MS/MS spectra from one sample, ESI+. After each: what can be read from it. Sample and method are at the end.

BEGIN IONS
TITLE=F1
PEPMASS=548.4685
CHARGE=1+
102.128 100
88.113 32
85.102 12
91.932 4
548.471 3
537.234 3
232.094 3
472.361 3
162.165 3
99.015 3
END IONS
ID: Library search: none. No formula scored well. Small ions: 102.128 C6H16N+, 88.113 C5H14N+, 85.102 C6H13+. It comes off at 10.1 min.

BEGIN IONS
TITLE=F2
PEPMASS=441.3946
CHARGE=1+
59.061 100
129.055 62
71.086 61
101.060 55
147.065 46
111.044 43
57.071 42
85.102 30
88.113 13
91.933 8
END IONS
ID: Likely formula C27H52O4 ([M+H]+, ion C27H53O4+). Class: Fatty Acyls. (p = 0.90). It comes off at 10.2 min.
Chance of each structure for C27H52O4 [M+H]+: CCCCCCCCCCCCCOC(=O)CCCCC(=O)OCCCCCCCC (in silico): 14%; something else: 86%
Peaks: 57.071 C4H9+; 71.086 C5H11+; 85.102 C6H13+; 101.060 C5H9O2+; 111.044 C6H7O2+; 129.055 C6H9O3+; 147.065 C6H11O4+

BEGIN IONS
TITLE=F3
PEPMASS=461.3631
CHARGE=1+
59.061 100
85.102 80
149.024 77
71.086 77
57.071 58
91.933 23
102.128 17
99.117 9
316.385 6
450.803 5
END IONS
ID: The ion is C29H49O4+. Class: Benzene and substituted derivatives. (p = 1.00). It comes off at 10.1 min.
Peaks: 57.071 C4H9+; 71.086 C5H11+; 85.102 C6H13+; 99.117 C7H15+; 149.024 C8H5O3+

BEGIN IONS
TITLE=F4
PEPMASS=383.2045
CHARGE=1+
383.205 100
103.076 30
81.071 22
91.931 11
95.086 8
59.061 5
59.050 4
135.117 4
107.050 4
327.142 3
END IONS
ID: [M+Na]+ of C18H32O7, probably Tributyl citrate, CCCCOC(=O)CC(O)(CC(=O)OCCCC)C(=O)OCCCC. Class: Carboxylic acids and derivatives. This ion alone may not settle the call. (p = 0.73). It comes off at 10.1 min.
Peaks: 59.050 C3H7O+; 81.071 C6H9+; 95.086 C7H11+; 103.076 C5H11O2+ (*C(=O)OCCCC); 107.050 C7H7O+; 135.117 C10H15+; 327.142 C14H24NaO7+ (loss of C4H8); 383.205 precursor

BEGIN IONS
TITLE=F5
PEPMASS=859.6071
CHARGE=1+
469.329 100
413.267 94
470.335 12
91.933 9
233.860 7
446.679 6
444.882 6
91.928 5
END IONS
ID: Best ion formula, uncertain: C52H84NaO8+. This ion alone may not settle the call. (p = 0.69). It comes off at 10.1 min.

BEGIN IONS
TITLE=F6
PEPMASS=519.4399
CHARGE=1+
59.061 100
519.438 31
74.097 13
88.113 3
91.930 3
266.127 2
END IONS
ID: The ion is C31H60NaO4+. This ion alone may not settle the call. Some main peaks are unassigned, so the spectrum may be mixed. It comes off at 10.3 min.

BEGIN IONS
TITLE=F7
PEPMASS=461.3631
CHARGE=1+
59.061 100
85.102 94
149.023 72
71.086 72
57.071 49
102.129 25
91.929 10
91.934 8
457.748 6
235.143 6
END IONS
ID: The ion is C29H49O4+. Class: Benzene and substituted derivatives. (p = 1.00). It comes off at 10.3 min.
Peaks: 57.071 C4H9+; 71.086 C5H11+; 85.102 C6H13+; 149.023 C8H5O3+

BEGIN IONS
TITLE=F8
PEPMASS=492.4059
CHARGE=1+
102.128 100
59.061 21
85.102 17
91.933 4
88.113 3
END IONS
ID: Best ion formula, uncertain: C30H54NO4+. (p = 0.81). It comes off at 10.2 min.
Peaks: 85.102 C6H13+

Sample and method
Organism: Homo sapiens
Acquired on: Q-Exactive
Preparation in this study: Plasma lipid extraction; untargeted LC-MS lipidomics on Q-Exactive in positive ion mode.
Method: positive mode LC-MS, Q-Exactive
Material: plasma
Clinical group: early-stage lung cancer
Title: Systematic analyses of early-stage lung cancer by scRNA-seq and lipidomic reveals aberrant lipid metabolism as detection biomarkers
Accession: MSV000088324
